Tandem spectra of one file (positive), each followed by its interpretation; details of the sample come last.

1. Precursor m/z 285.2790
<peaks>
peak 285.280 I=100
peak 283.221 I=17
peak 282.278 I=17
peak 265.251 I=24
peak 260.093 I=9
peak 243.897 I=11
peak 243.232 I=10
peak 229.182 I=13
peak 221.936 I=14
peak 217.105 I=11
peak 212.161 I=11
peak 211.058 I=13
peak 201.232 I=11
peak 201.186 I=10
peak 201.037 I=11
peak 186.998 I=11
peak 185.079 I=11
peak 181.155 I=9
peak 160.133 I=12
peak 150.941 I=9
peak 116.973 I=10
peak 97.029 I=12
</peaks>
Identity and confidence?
Best ion formula, uncertain: C18H37O2+. Elutes at 9.7 min.

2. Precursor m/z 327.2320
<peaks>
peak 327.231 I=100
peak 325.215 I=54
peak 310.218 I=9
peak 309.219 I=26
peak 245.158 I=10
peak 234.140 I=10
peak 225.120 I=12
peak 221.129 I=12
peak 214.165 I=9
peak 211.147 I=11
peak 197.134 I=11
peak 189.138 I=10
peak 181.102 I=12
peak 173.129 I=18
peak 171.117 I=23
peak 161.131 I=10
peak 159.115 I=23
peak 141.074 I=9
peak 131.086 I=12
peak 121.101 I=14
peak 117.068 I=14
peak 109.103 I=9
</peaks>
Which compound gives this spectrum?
Composition C22H31O2+; not identified further. Elutes at 5.9 min.

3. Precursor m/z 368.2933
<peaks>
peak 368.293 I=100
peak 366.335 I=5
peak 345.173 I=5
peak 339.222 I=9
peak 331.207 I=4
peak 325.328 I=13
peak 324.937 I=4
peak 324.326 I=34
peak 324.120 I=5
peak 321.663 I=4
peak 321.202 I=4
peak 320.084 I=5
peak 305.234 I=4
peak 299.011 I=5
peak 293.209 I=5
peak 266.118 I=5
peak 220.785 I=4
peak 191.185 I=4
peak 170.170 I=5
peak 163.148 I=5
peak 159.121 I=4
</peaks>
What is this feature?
Best ion formula, uncertain: C23H39NNaO+. This ion alone may not settle the call. Elutes at 8.9 min.

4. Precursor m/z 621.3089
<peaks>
peak 621.308 I=100 (C37H41N4O5+ precursor)
peak 619.396 I=1
peak 619.288 I=1
peak 592.266 I=2
peak 575.264 I=1 (C35H35N4O4+ (C2H6O lost))
peak 551.285 I=3
peak 550.288 I=4
peak 549.284 I=10 (C34H37N4O3+ (C3H4O2 lost))
peak 548.273 I=9 (C36H38NO4+ (CH3N3O lost))
peak 547.272 I=13 (C34H35N4O3+ (C3H6O2 lost))
peak 533.248 I=1 (C34H33N2O4+ (C3H8N2O lost))
peak 520.246 I=1 (C34H34NO4+ (C3H7N3O lost))
peak 519.240 I=1 (C32H31N4O3+ (C5H10O2 lost))
peak 506.275 I=1 (C33H36N3O2+ (C4H5NO3 lost))
peak 473.231 I=1
peak 461.231 I=5
peak 460.226 I=4
peak 459.218 I=1
peak 447.224 I=2 (C27H31N2O4+ (C10H10N2O lost))
peak 435.245 I=2 (C30H31N2O+ (C7H10N2O4 lost))
peak 433.237 I=1
peak 431.187 I=1
</peaks>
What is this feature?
Best ion formula, uncertain: C37H41N4O5+. (p = 0.51). Elutes at 10.0 min.

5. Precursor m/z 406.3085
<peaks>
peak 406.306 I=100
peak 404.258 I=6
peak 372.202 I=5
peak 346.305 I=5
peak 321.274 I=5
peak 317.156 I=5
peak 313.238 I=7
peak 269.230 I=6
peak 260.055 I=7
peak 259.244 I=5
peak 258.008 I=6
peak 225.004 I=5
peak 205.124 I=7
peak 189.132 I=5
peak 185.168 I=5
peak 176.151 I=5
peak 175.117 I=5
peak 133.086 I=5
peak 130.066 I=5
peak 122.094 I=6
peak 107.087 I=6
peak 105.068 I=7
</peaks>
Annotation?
Tentatively the lipid FA 18:2 amide of phenylethylamine (C26H41NO, [M+Na]+). Elutes at 9.0 min.

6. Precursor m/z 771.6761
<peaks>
peak 671.444 I=7
peak 653.923 I=8
peak 456.225 I=8
peak 447.339 I=8 (C30H43N2O+)
peak 443.288 I=9
peak 442.294 I=10
peak 430.919 I=13
peak 408.317 I=14
peak 387.347 I=26
peak 386.342 I=100 (C26H44NO+)
peak 385.233 I=17
peak 364.258 I=8
peak 362.925 I=11
peak 265.959 I=8
peak 226.953 I=17
peak 203.029 I=8
peak 190.122 I=8 (C12H16NO+)
peak 175.033 I=7
peak 174.100 I=8
peak 158.966 I=10
peak 145.025 I=8
peak 122.100 I=7
</peaks>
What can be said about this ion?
Best ion formula, uncertain: C52H87N2O2+. This ion alone may not settle the call. (p = 0.53). Elutes at 9.7 min.

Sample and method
Organism or sample type: Cyanobacteria
MS platform: maXis
Preparation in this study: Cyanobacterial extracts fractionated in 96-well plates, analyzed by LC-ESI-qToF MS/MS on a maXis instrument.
This injection: method: LC-ESI-qToF MS/MS, maXis
Project: Cyanobacteria
Repository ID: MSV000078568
